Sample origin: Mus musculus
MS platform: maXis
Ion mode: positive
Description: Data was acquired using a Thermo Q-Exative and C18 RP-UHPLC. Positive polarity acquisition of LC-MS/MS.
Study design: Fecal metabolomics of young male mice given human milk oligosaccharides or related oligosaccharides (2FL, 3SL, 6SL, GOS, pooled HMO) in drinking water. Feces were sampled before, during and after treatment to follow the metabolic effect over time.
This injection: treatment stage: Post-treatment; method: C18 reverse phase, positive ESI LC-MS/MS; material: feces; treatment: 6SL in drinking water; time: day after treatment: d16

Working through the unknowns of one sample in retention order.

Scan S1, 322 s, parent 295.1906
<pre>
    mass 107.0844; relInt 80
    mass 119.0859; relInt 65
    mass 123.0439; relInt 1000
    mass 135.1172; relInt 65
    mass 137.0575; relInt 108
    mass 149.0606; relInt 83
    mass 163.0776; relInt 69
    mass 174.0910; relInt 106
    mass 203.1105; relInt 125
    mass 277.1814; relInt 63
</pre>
Ion C17H27O4+, likely [M+H]+ of C17H26O4; structure open.
Peaks:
- m/z 135.1172 C10H15+
- m/z 123.0439 C7H7O2+
- m/z 119.0859 C9H11+
Ranked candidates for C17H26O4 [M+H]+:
- 11-(3,4-dihydroxyphenyl)undecanoic acid, O=C(O)CCCCCCCCCCc1ccc(O)c(O)c1 0.15
- not listed 0.85

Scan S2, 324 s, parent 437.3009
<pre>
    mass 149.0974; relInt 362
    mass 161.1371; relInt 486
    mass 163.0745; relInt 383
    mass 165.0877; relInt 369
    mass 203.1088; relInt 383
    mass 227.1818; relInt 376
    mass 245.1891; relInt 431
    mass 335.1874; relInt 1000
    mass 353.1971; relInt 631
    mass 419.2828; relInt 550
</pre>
Best ion formula, uncertain: C27H42NaO3+. This ion alone may not settle the call.

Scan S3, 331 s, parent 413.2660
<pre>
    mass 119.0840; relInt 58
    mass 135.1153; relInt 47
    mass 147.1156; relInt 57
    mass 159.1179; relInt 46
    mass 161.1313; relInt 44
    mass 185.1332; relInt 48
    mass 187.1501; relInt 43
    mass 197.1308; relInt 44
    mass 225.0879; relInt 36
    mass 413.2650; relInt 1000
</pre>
Best ion formula, uncertain: C24H38NaO4+.

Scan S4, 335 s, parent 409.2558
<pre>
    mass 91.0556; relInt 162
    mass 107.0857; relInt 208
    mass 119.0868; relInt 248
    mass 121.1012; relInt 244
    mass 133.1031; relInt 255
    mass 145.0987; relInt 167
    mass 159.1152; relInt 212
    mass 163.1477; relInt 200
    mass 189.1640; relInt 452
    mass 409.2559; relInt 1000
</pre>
Small ions: 163.1477 C12H19+, 121.1012 C9H13+, 107.0857 C8H11+. No formula scored well. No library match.

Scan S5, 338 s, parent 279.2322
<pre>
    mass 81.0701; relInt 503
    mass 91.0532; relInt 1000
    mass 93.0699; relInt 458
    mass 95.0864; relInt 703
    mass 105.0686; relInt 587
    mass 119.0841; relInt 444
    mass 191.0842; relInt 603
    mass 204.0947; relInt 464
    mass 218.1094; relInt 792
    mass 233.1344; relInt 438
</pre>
Ion formula C18H31O2+; adduct and structure open.

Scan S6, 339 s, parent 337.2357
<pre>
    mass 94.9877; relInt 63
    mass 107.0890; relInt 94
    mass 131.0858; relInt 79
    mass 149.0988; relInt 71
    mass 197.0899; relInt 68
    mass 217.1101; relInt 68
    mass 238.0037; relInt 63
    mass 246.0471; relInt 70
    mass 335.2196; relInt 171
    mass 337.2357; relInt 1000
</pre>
Best ion formula, uncertain: C20H33O4+. A better scan would help confirm this.

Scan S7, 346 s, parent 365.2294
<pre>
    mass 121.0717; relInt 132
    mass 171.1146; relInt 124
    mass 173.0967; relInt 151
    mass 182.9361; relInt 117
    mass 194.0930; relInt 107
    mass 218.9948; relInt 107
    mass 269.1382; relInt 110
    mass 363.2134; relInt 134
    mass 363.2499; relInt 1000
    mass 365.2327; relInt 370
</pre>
No formula scored well. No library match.

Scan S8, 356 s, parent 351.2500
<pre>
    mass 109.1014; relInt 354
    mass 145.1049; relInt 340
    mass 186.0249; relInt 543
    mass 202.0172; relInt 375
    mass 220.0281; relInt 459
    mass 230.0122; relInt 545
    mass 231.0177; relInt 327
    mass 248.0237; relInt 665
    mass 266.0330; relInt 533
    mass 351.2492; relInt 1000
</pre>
Small ions: 109.1014 C8H13+. No formula scored well. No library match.

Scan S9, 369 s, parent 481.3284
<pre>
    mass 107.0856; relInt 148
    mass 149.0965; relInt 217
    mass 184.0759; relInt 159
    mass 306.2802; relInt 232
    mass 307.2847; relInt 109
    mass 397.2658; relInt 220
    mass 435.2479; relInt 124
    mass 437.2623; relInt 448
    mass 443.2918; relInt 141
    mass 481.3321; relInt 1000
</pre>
Small ions: 149.0965 C10H13O+, 107.0856 C8H11+. No formula scored well. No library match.

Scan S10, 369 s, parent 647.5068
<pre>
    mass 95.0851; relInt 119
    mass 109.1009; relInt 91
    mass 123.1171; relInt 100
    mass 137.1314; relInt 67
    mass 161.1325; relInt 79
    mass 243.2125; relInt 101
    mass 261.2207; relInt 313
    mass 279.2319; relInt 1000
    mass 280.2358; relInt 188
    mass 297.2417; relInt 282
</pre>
Best ion formula, uncertain: C36H71O9+.
Peaks:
- m/z 297.2417 C18H33O3+
- m/z 279.2319 C18H31O2+
- m/z 261.2207 C18H29O+
- m/z 161.1325 C12H17+
- m/z 137.1314 C10H17+
- m/z 123.1171 C9H15+
- m/z 109.1009 C8H13+
- m/z 95.0851 C7H11+

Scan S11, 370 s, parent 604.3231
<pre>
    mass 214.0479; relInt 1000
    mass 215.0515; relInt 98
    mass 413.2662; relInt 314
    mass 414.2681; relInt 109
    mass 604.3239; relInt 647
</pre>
Best ion formula, uncertain: C34H47NNaO7+.
Peaks:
- m/z 604.3239 C34H47NNaO7+ (precursor)
- m/z 214.0479 C10H9NNaO3+
Ranked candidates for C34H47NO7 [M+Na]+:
- CC(CCC(=O)O)C1CCC2C3C(O)CC4CC(OC(=O)CC5C(=O)Nc6ccccc65)CCC4(C)C3CC(O)C12C (in silico) 0.23
- not listed 0.77

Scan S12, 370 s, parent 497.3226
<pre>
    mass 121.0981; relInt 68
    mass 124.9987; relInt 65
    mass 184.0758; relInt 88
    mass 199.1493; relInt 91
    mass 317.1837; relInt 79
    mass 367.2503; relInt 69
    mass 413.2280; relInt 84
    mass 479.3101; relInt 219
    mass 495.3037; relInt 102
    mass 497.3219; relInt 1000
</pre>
Losses from the precursor: H2O to 479.3101. No formula scored well. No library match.

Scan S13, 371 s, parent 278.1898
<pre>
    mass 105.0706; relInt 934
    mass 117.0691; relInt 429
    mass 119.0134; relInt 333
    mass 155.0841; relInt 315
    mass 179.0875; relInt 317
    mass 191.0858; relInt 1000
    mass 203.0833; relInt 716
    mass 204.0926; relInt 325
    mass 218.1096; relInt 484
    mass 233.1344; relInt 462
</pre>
Ion formula C20H24N+; adduct and structure open. Much of the strong signal is not assigned to this ion.

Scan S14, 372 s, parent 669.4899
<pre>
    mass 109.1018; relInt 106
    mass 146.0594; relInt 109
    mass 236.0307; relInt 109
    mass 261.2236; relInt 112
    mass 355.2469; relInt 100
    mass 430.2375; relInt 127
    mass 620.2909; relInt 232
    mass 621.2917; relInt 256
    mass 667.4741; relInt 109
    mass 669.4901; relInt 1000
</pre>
Best ion formula, uncertain: C36H70NaO9+. This ion alone may not settle the call.

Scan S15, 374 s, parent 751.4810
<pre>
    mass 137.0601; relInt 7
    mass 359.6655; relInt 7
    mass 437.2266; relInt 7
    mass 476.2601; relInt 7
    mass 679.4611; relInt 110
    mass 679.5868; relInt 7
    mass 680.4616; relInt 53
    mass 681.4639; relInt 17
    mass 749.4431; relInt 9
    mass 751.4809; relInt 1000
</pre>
Best ion formula, uncertain: C36H72NaO14+. This ion alone may not settle the call.
Peaks:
- m/z 751.4809 C36H72NaO14+ (precursor)
- m/z 137.0601 C8H9O2+

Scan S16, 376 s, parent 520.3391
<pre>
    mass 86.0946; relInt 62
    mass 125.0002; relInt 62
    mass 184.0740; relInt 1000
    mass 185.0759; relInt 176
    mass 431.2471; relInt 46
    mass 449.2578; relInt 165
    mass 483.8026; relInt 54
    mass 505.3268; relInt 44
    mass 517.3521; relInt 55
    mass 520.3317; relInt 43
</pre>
A weak lead: LPC 18:2, C26H50NO7P, [M+H]+.
Peaks:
- m/z 184.0740 C5H15NO4P+
- m/z 125.0002 C2H6O4P+

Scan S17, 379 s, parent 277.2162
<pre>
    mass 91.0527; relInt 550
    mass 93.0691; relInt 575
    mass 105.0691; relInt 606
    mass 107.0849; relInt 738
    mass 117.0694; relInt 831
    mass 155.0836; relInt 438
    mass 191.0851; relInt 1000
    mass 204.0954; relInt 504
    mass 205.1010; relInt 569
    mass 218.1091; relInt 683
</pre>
Small ions: 117.0694 C9H9+, 107.0849 C8H11+, 105.0691 C8H9+, 93.0691 C7H9+. No formula scored well. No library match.

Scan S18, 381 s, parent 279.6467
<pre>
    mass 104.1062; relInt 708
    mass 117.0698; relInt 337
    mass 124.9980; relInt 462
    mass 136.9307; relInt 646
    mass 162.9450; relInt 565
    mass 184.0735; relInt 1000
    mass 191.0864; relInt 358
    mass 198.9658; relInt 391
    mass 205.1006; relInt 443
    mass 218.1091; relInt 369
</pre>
No formula scored well. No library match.

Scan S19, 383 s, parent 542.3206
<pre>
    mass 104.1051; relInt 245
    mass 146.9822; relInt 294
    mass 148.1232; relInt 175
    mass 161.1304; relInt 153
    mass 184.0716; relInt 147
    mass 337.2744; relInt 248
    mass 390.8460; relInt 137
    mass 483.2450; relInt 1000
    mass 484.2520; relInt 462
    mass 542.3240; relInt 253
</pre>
A weak lead: LPC 18:2, C26H50NO7P, [M+Na]+.
Peaks:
- m/z 542.3240 C26H50NNaO7P+ (precursor)
- m/z 483.2450 C23H41NaO7P+ loss of C3H9N
- m/z 337.2744 C21H37O3+
- m/z 146.9822 C2H5NaO4P+

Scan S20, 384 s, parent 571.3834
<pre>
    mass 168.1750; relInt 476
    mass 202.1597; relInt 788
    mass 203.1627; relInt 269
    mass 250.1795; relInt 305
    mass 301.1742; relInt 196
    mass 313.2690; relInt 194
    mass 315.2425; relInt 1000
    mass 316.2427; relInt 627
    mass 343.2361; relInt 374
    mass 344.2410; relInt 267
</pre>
Small ions: 168.1750 C11H22N+. No formula scored well. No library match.

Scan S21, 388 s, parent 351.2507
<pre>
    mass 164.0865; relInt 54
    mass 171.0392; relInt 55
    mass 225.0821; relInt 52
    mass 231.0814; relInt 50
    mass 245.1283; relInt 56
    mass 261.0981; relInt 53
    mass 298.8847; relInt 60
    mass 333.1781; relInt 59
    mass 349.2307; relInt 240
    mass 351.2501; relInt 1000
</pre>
Ion formula C19H36NaO4+; adduct and structure open. This ion alone may not settle the call.

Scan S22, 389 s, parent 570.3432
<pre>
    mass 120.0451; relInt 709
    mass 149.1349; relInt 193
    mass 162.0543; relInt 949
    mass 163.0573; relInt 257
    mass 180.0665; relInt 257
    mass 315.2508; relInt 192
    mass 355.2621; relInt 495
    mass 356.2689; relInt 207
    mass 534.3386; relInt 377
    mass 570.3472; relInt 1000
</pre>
No formula scored well. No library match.

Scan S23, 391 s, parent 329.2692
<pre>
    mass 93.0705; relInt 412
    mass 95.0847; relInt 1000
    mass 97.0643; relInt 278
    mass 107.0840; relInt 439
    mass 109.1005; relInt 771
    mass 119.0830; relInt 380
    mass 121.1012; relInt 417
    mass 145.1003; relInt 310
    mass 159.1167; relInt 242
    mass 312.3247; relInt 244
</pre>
Ion C19H37O4+, likely [M+H]+ of C19H36O4; structure open.

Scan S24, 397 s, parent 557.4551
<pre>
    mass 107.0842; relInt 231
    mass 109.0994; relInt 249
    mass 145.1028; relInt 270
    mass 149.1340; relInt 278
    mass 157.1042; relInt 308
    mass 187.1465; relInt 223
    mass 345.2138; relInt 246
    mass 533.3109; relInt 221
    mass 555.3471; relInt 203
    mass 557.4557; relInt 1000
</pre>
Ion formula C36H61O4+; adduct and structure open. A better scan would help confirm this. Much of the strong signal is not assigned to this ion.

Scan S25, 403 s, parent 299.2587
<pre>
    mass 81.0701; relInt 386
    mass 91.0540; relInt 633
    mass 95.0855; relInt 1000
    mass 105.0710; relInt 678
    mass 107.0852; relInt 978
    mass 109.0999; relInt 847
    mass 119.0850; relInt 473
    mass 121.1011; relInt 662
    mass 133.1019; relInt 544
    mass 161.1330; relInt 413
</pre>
Ion C18H35O3+, likely [M+H]+ of C18H34O3; structure open.
Peaks:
- m/z 161.1330 C12H17+
- m/z 133.1019 C10H13+
- m/z 121.1011 C9H13+
- m/z 119.0850 C9H11+
- m/z 107.0852 C8H11+
- m/z 95.0855 C7H11+
- m/z 91.0540 C7H7+
- m/z 81.0701 C6H9+
Ranked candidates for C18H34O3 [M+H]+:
- 10-Oxooctadecanoic acid, CCCCCCCCC(=O)CCCCCCCCC(=O)O 0.62
- not listed 0.38

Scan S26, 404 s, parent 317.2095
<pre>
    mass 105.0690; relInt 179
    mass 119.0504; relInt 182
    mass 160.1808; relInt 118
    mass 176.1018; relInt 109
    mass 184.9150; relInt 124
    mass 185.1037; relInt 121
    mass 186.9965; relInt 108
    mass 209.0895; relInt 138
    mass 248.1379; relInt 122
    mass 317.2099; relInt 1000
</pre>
Best ion formula, uncertain: C18H30NaO3+. A better scan would help confirm this.

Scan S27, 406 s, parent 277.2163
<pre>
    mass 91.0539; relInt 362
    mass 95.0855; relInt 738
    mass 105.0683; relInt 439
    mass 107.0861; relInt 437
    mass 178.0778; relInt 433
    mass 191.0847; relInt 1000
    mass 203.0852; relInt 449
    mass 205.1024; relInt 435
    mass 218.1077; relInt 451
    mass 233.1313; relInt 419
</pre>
Best ion formula, uncertain: C18H29O2+. Much of the strong signal is not assigned to this ion.

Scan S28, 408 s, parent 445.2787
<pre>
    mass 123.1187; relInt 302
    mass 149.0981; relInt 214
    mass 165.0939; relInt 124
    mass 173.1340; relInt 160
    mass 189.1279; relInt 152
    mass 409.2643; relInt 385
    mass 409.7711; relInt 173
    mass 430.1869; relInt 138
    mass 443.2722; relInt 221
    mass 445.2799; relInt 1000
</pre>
No formula scored well. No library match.

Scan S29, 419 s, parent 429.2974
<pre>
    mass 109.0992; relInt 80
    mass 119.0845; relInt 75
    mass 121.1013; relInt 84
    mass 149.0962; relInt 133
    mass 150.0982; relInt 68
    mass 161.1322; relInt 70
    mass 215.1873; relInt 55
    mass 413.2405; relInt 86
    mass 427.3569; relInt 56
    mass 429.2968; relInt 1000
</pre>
Best ion formula, uncertain: C27H41O4+. A better scan would help confirm this.

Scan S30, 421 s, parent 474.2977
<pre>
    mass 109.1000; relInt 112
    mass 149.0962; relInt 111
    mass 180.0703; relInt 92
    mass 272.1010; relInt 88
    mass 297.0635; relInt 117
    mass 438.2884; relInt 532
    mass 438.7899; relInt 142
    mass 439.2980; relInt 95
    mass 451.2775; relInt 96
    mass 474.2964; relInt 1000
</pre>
Small ions: 149.0962 C10H13O+. No formula scored well. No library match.
